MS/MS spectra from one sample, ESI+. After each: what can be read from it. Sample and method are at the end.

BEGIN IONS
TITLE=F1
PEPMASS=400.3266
83.087 8 C6H11+
95.088 8
109.098 5
121.066 100 C8H9O+
122.070 15
122.934 8
138.037 7
138.089 22
147.117 6 C11H15+
159.027 6
171.116 4 C13H15+
180.974 6
227.960 11
260.165 6 C16H22NO2+
262.178 7 C16H24NO2+
280.015 6
297.044 9
299.038 6
311.286 4
332.994 5
339.238 6
343.224 4
355.340 7
365.327 7
381.329 11
395.778 7
398.391 4
400.324 74 C26H42NO2+ (precursor)
END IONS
Ion formula probably C26H42NO2+. RT = 7.0 min

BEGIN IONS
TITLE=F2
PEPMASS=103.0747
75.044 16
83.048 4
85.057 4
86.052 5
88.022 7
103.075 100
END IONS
The ion is C5H11O2+. This scan alone may not settle the call. RT = 2.4 min

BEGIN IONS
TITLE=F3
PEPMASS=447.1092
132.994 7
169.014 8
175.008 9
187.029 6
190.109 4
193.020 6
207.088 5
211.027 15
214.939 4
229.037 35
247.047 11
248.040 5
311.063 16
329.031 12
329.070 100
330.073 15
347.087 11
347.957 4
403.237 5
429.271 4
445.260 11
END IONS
Candidate ion formulas, none certain: C17H23N2O10S+, score 0.11. RT = 2.7 min

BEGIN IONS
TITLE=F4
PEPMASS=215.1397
117.073 4
119.086 6 C9H11+ loss of CH8N2O3
120.984 5
145.056 4
154.123 5 C9H16NO+ loss of CH3NO2
175.054 4
179.118 9 C10H15N2O+ loss of 2 H2O
187.040 4
189.963 4
193.058 5
197.093 6
197.130 100 C10H17N2O2+ loss of H2O
198.130 18
215.139 54 C10H19N2O3+ (precursor)
END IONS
Tentatively Dethiobiotin, CC1NC(=O)NC1CCCCCC(=O)O (C10H18N2O3, [M+H]+). RT = 2.5 min.
Chance of each structure for C10H18N2O3 [M+H]+: Dethiobiotin, CC1NC(=O)NC1CCCCCC(=O)O, p=56%; other, p=44%

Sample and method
Species: Homo sapiens
Instrument: impact
Study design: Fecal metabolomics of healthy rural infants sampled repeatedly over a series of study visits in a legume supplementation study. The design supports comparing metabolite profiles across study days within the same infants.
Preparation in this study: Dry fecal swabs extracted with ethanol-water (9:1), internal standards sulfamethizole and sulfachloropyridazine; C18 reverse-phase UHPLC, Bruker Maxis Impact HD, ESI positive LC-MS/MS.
Sample: method: C18 reverse phase, ESI positive, Maxis Impact HD; extract: ethanol-water (9:1); time: day 24; clinical group: healthy; material: feces
Data set: Malawi Legume Study
Tags: Stool, metabolomics
